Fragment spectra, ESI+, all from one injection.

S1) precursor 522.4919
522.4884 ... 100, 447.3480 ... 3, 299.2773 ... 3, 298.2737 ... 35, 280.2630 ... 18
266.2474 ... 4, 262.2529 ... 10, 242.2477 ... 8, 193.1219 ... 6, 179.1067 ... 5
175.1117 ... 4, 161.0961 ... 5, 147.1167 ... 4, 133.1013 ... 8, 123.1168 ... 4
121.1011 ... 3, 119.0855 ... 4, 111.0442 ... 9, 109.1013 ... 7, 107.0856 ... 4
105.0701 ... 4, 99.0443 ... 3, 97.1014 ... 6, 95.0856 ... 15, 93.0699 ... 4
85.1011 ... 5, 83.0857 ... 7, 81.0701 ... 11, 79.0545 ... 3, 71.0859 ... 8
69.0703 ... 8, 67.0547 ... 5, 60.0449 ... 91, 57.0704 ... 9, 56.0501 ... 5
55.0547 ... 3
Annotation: Likely formula C33H65NO4 ([M+H-H2O]+, ion C33H64NO3+). Estimated probability 0.82. Elutes at 424 s.
Assigned peaks: 522.4884 = C33H64NO3+ precursor | 298.2737 = C18H36NO2+ | 280.2630 = C18H34NO+ | 266.2474 = C17H32NO+ | 262.2529 = C18H32N+ | 242.2477 = C15H32NO+ | 193.1219 = C12H17O2+ | 179.1067 = C11H15O2+ | 175.1117 = C12H15O+ | 161.0961 = C11H13O+ | 147.1167 = C11H15+ | 123.1168 = C9H15+ | 111.0442 = C6H7O2+ | 109.1013 = C8H13+ | 107.0856 = C8H11+ | 105.0701 = C8H9+ | 97.1014 = C7H13+ | 95.0856 = C7H11+ | 93.0699 = C7H9+ | 85.1011 = C6H13+ | 83.0857 = C6H11+ | 81.0701 = C6H9+ | 71.0859 = C5H11+ | 69.0703 = C5H9+ | 67.0547 = C5H7+ | 60.0449 = C2H6NO+ | 57.0704 = C4H9+ | 56.0501 = C3H6N+

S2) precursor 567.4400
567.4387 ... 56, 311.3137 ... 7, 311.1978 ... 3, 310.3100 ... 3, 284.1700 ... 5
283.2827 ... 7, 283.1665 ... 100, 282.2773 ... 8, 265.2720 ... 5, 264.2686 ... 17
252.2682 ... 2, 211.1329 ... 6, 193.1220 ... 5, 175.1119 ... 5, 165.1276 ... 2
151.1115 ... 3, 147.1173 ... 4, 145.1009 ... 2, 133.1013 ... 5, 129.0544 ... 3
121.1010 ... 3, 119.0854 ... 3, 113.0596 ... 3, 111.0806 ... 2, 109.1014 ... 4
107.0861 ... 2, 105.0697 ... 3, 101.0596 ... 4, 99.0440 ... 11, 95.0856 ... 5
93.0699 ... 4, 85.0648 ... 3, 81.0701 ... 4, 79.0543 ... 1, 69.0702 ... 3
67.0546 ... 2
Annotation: Ion formula probably C35H60NaO4+. Another ion of the same compound would help confirm this. Estimated probability 0.55. Elutes at 426 s.
Assigned peaks: 567.4387 = C35H60NaO4+ precursor | 283.1665 = C17H24NaO2+ | 211.1329 = C12H19O3+ | 193.1220 = C12H17O2+ | 175.1119 = C12H15O+ | 101.0596 = C5H9O2+ | 99.0440 = C5H7O2+ | 95.0856 = C7H11+ | 81.0701 = C6H9+

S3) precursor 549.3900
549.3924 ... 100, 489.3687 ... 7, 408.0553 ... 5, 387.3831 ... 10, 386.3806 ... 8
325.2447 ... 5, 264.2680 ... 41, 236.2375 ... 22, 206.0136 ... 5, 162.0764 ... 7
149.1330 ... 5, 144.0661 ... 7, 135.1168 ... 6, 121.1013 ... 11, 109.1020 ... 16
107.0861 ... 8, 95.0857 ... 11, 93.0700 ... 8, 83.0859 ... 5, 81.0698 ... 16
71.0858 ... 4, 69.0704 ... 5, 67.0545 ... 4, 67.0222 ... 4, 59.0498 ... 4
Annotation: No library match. Tentative formulas, best first: C31H53N2O6+, score 0.52. Under C31H53N2O6+: fragment formulas: 489.3687 C29H49N2O4+, 386.3806 C27H48N+, 264.2680 C18H34N+, 236.2375 C16H30N+, 162.0764 C6H12NO4+, 149.1330 C11H17+, 144.0661 C6H10NO3+, 109.1020 C8H13+, 107.0861 C8H11+, 95.0857 C7H11+, 93.0700 C7H9+, 83.0859 C6H11+, 81.0698 C6H9+, 71.0858 C5H11+, 69.0704 C5H9+, 67.0545 C5H7+, 59.0498 C3H7O+. Losses from the precursor: C2H4O2 to 489.3687. Elutes at 427 s.

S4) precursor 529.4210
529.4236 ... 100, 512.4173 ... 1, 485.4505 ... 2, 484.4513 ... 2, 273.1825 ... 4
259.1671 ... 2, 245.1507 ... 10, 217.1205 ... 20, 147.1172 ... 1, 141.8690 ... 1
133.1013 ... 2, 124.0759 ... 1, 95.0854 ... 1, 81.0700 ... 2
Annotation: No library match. Formula: undetermined. By mass alone: 95.0854 C7H11+, 81.0700 C6H9+. Elutes at 428 s.

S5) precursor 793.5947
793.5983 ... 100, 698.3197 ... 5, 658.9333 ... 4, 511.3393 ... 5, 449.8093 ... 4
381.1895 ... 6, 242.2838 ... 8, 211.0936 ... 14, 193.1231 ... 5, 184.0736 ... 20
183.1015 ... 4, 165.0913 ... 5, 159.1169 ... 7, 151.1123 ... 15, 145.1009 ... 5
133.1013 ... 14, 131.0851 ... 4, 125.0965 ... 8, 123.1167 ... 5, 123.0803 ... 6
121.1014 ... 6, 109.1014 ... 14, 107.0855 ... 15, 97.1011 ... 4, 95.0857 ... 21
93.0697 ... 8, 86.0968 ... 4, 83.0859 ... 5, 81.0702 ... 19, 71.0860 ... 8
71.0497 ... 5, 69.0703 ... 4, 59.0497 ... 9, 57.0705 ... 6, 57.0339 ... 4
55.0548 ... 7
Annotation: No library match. Formula: undetermined. By mass alone: 159.1169 C12H15+, 151.1123 C10H15O+, 145.1009 C11H13+, 131.0851 C10H11+, 123.1167 C9H15+, 109.1014 C8H13+, 107.0855 C8H11+, 97.1011 C7H13+, 95.0857 C7H11+, 93.0697 C7H9+, 86.0968 C5H12N+, 83.0859 C6H11+, 81.0702 C6H9+, 71.0860 C5H11+, 71.0497 C4H7O+, 69.0703 C5H9+, 59.0497 C3H7O+, 57.0705 C4H9+, 57.0339 C3H5O+, 55.0548 C4H7+. Elutes at 428 s.

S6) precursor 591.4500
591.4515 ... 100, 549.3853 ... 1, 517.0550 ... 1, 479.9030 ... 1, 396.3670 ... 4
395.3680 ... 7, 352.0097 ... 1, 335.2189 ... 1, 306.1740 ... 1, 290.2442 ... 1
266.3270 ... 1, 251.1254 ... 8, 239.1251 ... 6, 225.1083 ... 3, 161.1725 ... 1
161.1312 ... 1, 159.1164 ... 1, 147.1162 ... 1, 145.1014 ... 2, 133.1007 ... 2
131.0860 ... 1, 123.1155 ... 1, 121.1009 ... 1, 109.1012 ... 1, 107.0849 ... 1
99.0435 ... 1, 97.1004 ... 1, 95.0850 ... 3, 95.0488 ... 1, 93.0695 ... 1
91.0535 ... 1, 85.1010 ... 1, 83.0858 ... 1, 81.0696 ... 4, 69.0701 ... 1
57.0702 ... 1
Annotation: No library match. Formula: undetermined. By mass alone: 159.1164 C12H15+, 147.1162 C11H15+, 145.1014 C11H13+, 131.0860 C10H11+, 109.1012 C8H13+, 107.0849 C8H11+, 97.1004 C7H13+, 95.0850 C7H11+, 93.0695 C7H9+, 91.0535 C7H7+, 85.1010 C6H13+, 83.0858 C6H11+, 81.0696 C6H9+, 69.0701 C5H9+, 57.0702 C4H9+. Elutes at 429 s.

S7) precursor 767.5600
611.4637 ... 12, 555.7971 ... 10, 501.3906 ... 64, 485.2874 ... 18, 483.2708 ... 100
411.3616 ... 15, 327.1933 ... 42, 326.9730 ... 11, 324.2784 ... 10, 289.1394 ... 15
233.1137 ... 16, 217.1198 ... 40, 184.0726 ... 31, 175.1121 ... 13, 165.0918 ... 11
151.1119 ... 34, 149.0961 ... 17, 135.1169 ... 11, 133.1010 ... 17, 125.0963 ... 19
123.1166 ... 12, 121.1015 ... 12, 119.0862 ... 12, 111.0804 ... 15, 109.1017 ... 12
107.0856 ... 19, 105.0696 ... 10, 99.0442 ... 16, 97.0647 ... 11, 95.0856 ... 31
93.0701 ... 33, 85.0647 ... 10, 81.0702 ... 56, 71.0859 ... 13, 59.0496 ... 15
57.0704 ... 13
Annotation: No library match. Formula: undetermined. By mass alone: 165.0918 C10H13O2+, 123.1166 C9H15+, 119.0862 C9H11+, 109.1017 C8H13+, 107.0856 C8H11+, 105.0696 C8H9+, 99.0442 C5H7O2+, 95.0856 C7H11+, 93.0701 C7H9+, 81.0702 C6H9+, 71.0859 C5H11+, 59.0496 C3H7O+, 57.0704 C4H9+. Elutes at 429 s.

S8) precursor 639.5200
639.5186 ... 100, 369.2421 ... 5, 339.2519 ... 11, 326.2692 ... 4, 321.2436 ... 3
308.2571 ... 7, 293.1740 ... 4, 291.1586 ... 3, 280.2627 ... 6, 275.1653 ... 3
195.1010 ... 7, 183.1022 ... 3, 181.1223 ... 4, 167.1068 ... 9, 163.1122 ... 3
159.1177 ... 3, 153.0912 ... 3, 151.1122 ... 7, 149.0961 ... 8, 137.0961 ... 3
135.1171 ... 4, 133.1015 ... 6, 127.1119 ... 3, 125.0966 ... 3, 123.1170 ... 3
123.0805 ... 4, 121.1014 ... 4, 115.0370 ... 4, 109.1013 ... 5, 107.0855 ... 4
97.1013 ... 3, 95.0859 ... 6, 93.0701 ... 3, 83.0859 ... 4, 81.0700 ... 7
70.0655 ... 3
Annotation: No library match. Formula: undetermined. By mass alone: 163.1122 C11H15O+, 159.1177 C12H15+, 151.1122 C10H15O+, 123.1170 C9H15+, 109.1013 C8H13+, 107.0855 C8H11+, 97.1013 C7H13+, 95.0859 C7H11+, 93.0701 C7H9+, 83.0859 C6H11+, 81.0700 C6H9+, 70.0655 C4H8N+. Elutes at 430 s.

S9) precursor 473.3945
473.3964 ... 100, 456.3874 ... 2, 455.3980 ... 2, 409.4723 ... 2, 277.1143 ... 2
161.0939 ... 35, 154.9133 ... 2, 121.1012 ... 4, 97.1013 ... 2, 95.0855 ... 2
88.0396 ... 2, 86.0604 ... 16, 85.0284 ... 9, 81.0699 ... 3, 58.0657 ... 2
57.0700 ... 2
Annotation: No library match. Formula: undetermined. By mass alone: 95.0855 C7H11+, 88.0396 C3H6NO2+, 86.0604 C4H8NO+, 85.0284 C4H5O2+, 81.0699 C6H9+, 58.0657 C3H8N+, 57.0700 C4H9+. Elutes at 430 s.

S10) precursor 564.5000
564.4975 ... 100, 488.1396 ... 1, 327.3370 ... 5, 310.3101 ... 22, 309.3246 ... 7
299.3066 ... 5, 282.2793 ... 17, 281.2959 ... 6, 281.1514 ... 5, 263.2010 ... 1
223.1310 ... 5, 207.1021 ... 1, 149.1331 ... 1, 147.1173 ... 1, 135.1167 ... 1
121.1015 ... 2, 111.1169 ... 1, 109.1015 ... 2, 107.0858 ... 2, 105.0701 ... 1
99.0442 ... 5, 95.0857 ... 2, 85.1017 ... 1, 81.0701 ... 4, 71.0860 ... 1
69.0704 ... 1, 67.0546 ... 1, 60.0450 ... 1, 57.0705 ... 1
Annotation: Likely the lipid Cer 33:0;O3 (C33H67NO4, [M+Na]+). Another ion of the same compound would help confirm this. Estimated probability 0.77. Elutes at 432 s.
Assigned peaks: 564.4975 = C33H67NNaO4+ precursor | 310.3101 = C20H40NO+ | 282.2793 = C18H36NO+ | 263.2010 = C17H27O2+ | 223.1310 = C11H20NaO3+ | 149.1331 = C11H17+ | 147.1173 = C11H15+ | 109.1015 = C8H13+ | 107.0858 = C8H11+ | 105.0701 = C8H9+ | 99.0442 = C5H7O2+ | 95.0857 = C7H11+ | 81.0701 = C6H9+ | 71.0860 = C5H11+ | 69.0704 = C5H9+ | 57.0705 = C4H9+

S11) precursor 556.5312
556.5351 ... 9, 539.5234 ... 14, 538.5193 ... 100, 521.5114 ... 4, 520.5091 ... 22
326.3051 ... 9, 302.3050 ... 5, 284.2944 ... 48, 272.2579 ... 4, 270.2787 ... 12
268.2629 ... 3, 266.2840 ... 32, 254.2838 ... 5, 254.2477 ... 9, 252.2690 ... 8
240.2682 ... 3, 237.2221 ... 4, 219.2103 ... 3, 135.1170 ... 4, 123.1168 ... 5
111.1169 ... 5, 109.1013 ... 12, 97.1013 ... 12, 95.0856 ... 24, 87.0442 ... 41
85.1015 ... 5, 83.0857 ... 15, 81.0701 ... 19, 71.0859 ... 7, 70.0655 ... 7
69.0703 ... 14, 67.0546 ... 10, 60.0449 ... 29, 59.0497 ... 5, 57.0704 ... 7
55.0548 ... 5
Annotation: Likely formula C34H69NO4 ([M+H]+, ion C34H70NO4+). Estimated probability 0.99. Elutes at 433 s.
Assigned peaks: 556.5351 = C34H70NO4+ precursor | 538.5193 = C34H68NO3+ loss of H2O | 520.5091 = C34H66NO2+ loss of 2 H2O | 326.3051 = C20H40NO2+ | 302.3050 = C18H40NO2+ | 284.2944 = C18H38NO+ | 270.2787 = C17H36NO+ | 266.2840 = C18H36N+ | 254.2838 = C17H36N+ | 254.2477 = C16H32NO+ | 252.2690 = C17H34N+ | 123.1168 = C9H15+ | 111.1169 = C8H15+ | 109.1013 = C8H13+ | 97.1013 = C7H13+ | 95.0856 = C7H11+ | 87.0442 = C4H7O2+ | 85.1015 = C6H13+ | 83.0857 = C6H11+ | 81.0701 = C6H9+ | 71.0859 = C5H11+ | 70.0655 = C4H8N+ | 69.0703 = C5H9+ | 67.0546 = C5H7+ | 60.0449 = C2H6NO+ | 59.0497 = C3H7O+ | 57.0704 = C4H9+ | 55.0548 = C4H7+

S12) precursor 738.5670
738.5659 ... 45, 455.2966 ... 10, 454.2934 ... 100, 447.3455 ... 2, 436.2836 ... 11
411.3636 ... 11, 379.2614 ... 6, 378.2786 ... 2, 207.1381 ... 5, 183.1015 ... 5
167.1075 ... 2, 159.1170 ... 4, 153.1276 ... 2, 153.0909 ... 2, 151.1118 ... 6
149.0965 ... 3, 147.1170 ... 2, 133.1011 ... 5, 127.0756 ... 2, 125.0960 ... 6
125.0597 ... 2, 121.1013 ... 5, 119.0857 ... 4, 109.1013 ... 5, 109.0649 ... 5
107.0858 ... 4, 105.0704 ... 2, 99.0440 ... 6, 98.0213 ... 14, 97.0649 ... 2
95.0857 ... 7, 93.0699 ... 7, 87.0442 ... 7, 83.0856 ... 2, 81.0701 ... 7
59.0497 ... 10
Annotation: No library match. Tentative formulas, best first: C46H76NO6+, score 0.66. Under C46H76NO6+: peaks explained: 454.2934 C28H40NO4+, 436.2836 C28H38NO3+, 411.3636 C29H47O+, 379.2614 C26H35O2+, 207.1381 C13H19O2+, 183.1015 C10H15O3+, 159.1170 C12H15+, 151.1118 C10H15O+, 109.1013 C8H13+, 109.0649 C7H9O+, 99.0440 C5H7O2+, 95.0857 C7H11+, 93.0699 C7H9+, 87.0442 C4H7O2+, 81.0701 C6H9+, 59.0497 C3H7O+. Elutes at 436 s.

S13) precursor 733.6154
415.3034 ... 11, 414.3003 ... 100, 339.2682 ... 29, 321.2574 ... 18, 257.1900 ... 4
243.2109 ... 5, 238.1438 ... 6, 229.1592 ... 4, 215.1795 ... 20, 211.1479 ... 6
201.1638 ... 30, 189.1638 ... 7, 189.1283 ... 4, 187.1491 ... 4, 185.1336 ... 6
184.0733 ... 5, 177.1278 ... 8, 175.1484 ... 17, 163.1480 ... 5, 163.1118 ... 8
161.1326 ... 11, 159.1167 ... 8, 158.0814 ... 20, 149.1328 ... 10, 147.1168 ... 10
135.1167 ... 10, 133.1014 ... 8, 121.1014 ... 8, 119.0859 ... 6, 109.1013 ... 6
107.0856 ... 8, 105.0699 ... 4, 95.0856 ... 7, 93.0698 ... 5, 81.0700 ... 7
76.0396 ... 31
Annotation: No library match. Formula: undetermined. By mass alone: 161.1326 C12H17+, 159.1167 C12H15+, 158.0814 C7H12NO3+, 149.1328 C11H17+, 147.1168 C11H15+, 119.0859 C9H11+, 109.1013 C8H13+, 107.0856 C8H11+, 95.0856 C7H11+, 81.0700 C6H9+, 76.0396 C2H6NO2+. Elutes at 437 s.

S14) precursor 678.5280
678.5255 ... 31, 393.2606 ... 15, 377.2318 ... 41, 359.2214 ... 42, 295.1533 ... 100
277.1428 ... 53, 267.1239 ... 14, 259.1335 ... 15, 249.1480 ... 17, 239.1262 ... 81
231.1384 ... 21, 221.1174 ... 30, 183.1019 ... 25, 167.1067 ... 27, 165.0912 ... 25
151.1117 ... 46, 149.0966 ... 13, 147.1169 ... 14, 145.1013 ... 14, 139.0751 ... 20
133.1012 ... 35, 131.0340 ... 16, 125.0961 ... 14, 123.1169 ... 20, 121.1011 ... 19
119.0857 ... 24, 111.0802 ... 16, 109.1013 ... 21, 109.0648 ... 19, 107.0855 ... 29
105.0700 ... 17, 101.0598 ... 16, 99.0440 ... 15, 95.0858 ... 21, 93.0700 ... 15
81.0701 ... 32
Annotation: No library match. Formula: undetermined. By mass alone: 149.0966 C10H13O+, 147.1169 C11H15+, 145.1013 C11H13+, 123.1169 C9H15+, 119.0857 C9H11+, 109.1013 C8H13+, 107.0855 C8H11+, 105.0700 C8H9+, 95.0858 C7H11+, 93.0700 C7H9+, 81.0701 C6H9+. Elutes at 440 s.

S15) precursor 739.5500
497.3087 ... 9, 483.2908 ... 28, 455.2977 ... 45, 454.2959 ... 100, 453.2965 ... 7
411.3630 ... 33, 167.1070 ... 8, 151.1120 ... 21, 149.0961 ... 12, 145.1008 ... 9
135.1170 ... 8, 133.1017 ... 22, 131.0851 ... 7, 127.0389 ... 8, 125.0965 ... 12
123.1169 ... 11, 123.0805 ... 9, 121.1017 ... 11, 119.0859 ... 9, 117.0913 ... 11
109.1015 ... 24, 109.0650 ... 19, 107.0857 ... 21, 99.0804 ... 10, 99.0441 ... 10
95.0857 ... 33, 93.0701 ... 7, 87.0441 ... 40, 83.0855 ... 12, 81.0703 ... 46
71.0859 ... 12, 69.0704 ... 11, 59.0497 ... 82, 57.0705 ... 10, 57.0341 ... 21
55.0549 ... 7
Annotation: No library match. Formula: undetermined. By mass alone: 151.1120 C10H15O+, 145.1008 C11H13+, 131.0851 C10H11+, 123.1169 C9H15+, 119.0859 C9H11+, 117.0913 C6H13O2+, 109.1015 C8H13+, 109.0650 C7H9O+, 107.0857 C8H11+, 95.0857 C7H11+, 93.0701 C7H9+, 87.0441 C4H7O2+, 83.0855 C6H11+, 81.0703 C6H9+, 71.0859 C5H11+, 69.0704 C5H9+, 59.0497 C3H7O+, 57.0705 C4H9+, 57.0341 C3H5O+, 55.0549 C4H7+. Elutes at 443 s.

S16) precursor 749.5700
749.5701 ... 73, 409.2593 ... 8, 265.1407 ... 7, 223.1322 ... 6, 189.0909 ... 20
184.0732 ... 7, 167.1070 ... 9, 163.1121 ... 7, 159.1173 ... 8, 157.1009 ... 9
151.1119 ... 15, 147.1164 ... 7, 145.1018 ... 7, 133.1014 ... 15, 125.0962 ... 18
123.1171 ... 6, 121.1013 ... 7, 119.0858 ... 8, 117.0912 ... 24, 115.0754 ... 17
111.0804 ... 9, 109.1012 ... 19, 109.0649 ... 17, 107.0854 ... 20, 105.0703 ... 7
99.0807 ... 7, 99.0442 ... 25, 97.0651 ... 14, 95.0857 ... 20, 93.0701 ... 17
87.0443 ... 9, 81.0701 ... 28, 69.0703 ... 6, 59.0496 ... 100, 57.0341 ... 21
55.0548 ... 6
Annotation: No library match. Tentative formulas, best first: C41H82O9P+, score 0.60; C48H77O6+, score 0.29. Top candidate: [M+H]+ of C41H81O9P. Under C41H82O9P+: assigned ions: 409.2593 C23H37O6+, 223.1322 C13H19O3+, 189.0909 C12H13O2+, 167.1070 C10H15O2+, 163.1121 C11H15O+, 159.1173 C12H15+, 157.1009 C12H13+, 151.1119 C10H15O+, 147.1164 C11H15+, 145.1018 C11H13+, 123.1171 C9H15+, 119.0858 C9H11+, 117.0912 C6H13O2+, 115.0754 C6H11O2+, 111.0804 C7H11O+, 109.1012 C8H13+, 109.0649 C7H9O+, 107.0854 C8H11+, 105.0703 C8H9+, 99.0807 C6H11O+, 99.0442 C5H7O2+, 97.0651 C6H9O+, 95.0857 C7H11+, 93.0701 C7H9+, 87.0443 C4H7O2+, 81.0701 C6H9+, 69.0703 C5H9+, 59.0496 C3H7O+, 57.0341 C3H5O+, 55.0548 C4H7+. Elutes at 443 s.

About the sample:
Source: Homo sapiens
MS platform: Q Exactive
Preparation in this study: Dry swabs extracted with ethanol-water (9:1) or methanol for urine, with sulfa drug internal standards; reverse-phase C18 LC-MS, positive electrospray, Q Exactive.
Sample: extract: ethanol-water (9:1); material: feces; method: C18 positive ESI, Q Exactive; clinical group: healthy
Title: Amerindians UrbanizationGradient
Keywords: feces, urine, skin, urban
MassIVE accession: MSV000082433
